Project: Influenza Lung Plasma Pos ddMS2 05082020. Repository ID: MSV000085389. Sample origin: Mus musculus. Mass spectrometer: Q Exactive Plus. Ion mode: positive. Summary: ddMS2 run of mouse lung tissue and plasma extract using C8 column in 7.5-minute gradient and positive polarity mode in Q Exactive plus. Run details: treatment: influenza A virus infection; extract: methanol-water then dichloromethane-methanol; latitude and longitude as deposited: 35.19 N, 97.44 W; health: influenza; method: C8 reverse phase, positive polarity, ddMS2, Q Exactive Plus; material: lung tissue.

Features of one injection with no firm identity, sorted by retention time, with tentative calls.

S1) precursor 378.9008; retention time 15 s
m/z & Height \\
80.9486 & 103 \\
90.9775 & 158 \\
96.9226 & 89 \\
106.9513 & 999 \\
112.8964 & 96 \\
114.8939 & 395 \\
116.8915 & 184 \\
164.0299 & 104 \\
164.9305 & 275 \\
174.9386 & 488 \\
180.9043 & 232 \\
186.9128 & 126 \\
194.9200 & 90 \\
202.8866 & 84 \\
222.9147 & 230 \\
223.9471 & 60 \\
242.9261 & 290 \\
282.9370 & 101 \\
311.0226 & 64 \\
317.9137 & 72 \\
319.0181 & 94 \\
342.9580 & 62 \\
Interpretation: Reads as inorganic or metal-containing ion. Confidence 0.80.

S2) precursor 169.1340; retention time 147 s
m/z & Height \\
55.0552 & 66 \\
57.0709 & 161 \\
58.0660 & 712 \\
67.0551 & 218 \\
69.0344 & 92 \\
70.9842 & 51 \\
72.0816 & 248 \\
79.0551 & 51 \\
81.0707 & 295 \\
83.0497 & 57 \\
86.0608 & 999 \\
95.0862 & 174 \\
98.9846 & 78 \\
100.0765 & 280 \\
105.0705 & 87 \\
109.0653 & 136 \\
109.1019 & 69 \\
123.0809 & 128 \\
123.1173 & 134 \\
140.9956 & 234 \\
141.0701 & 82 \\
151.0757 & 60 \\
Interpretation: Candidate ion formulas, none certain: C9H17N2O+ (85% of fragment height). If C9H17N2O+: main product ions: 123.0809 C8H11O+, 109.1019 C8H13+, 109.0653 C7H9O+, 105.0705 C8H9+, 100.0765 C5H10NO+, 95.0862 C7H11+, 86.0608 C4H8NO+, 83.0497 C5H7O+, 81.0707 C6H9+, 79.0551 C6H7+, 72.0816 C4H10N+, 69.0344 C4H5O+, 67.0551 C5H7+, 58.0660 C3H8N+, 57.0709 C4H9+, 55.0552 C4H7+.

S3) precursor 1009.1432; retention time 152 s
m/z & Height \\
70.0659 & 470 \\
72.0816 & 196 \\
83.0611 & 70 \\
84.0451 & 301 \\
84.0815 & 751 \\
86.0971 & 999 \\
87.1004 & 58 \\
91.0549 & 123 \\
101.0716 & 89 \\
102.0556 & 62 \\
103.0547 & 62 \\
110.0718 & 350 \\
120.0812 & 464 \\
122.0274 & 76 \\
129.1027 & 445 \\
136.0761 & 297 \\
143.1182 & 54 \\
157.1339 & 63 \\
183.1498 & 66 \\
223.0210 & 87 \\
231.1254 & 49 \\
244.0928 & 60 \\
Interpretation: Small ions: 120.0812 C8H10N+, 110.0718 C5H8N3+, 103.0547 C8H7+, 102.0556 C4H8NO2+, 101.0716 C4H9N2O+, 91.0549 C7H7+, 86.0971 C5H12N+, 84.0815 C5H10N+, 84.0451 C4H6NO+, 83.0611 C4H7N2+, 72.0816 C4H10N+, 70.0659 C4H8N+.

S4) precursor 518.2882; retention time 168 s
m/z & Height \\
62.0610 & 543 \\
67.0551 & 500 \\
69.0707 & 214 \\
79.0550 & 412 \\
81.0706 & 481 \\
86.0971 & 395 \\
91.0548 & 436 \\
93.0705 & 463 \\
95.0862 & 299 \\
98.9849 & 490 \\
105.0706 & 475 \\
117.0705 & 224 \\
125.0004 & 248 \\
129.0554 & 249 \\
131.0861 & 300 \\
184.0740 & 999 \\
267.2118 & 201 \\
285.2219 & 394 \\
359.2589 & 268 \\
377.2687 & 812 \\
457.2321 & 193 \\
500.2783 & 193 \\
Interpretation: Tentative composition C25H45NO8P+. Confidence 0.65.
Annotated peaks: m/z 62.0610 C2H8NO+; m/z 67.0551 C5H7+; m/z 69.0707 C5H9+; m/z 79.0550 C6H7+; m/z 81.0706 C6H9+; m/z 86.0971 C5H12N+; m/z 91.0548 C7H7+; m/z 93.0705 C7H9+; m/z 95.0862 C7H11+; m/z 98.9849 H4O4P+; m/z 105.0706 C8H9+; m/z 117.0705 C9H9+; m/z 125.0004 C2H6O4P+; m/z 129.0554 C6H9O3+; m/z 131.0861 C10H11+; m/z 184.0740 C5H15NO4P+; m/z 267.2118 C20H27+; m/z 285.2219 C20H29O+; m/z 359.2589 C23H35O3+; m/z 500.2783 C25H43NO7P+ (H2O lost)

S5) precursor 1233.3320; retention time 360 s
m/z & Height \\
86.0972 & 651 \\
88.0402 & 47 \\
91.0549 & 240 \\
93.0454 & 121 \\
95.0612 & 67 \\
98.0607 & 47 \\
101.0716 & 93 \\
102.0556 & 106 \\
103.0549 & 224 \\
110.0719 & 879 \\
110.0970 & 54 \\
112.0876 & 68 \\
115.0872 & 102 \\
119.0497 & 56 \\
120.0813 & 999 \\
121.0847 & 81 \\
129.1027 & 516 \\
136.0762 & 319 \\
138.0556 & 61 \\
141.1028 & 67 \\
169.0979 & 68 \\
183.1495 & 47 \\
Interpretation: Small ions: 141.1028 C7H13N2O+, 138.0556 C7H8NO2+, 120.0813 C8H10N+, 115.0872 C5H11N2O+, 112.0876 C5H10N3+, 110.0970 C7H12N+, 110.0719 C5H8N3+, 103.0549 C8H7+, 102.0556 C4H8NO2+, 101.0716 C4H9N2O+, 95.0612 C5H7N2+, 93.0454 C5H5N2+, 91.0549 C7H7+, 86.0972 C5H12N+.

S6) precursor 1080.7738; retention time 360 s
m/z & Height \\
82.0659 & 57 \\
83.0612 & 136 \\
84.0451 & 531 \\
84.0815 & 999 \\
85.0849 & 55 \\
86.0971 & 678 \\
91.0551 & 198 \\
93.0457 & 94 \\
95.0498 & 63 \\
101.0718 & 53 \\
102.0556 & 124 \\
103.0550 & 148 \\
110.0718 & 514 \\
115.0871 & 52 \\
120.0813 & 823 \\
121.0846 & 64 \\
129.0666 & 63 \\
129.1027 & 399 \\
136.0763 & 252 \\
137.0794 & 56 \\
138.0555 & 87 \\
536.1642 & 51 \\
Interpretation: Small ions: 136.0763 C8H10NO+, 129.0666 C5H9N2O2+, 120.0813 C8H10N+, 115.0871 C5H11N2O+, 110.0718 C5H8N3+, 103.0550 C8H7+, 102.0556 C4H8NO2+, 101.0718 C4H9N2O+, 95.0498 C6H7O+, 93.0457 C5H5N2+, 91.0551 C7H7+, 86.0971 C5H12N+, 84.0815 C5H10N+, 84.0451 C4H6NO+, 83.0612 C4H7N2+, 82.0659 C5H8N+.

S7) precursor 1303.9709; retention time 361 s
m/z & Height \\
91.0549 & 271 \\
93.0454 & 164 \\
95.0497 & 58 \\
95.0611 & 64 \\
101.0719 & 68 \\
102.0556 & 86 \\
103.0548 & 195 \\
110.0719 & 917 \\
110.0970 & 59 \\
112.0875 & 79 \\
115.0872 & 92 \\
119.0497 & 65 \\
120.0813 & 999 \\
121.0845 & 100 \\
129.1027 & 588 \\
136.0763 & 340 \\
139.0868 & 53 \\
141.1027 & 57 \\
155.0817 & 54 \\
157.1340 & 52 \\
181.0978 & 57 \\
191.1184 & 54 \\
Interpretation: Small ions: 136.0763 C8H10NO+, 120.0813 C8H10N+, 115.0872 C5H11N2O+, 112.0875 C5H10N3+, 110.0970 C7H12N+, 110.0719 C5H8N3+, 103.0548 C8H7+, 102.0556 C4H8NO2+, 101.0719 C4H9N2O+, 95.0611 C5H7N2+, 95.0497 C6H7O+, 93.0454 C5H5N2+, 91.0549 C7H7+.
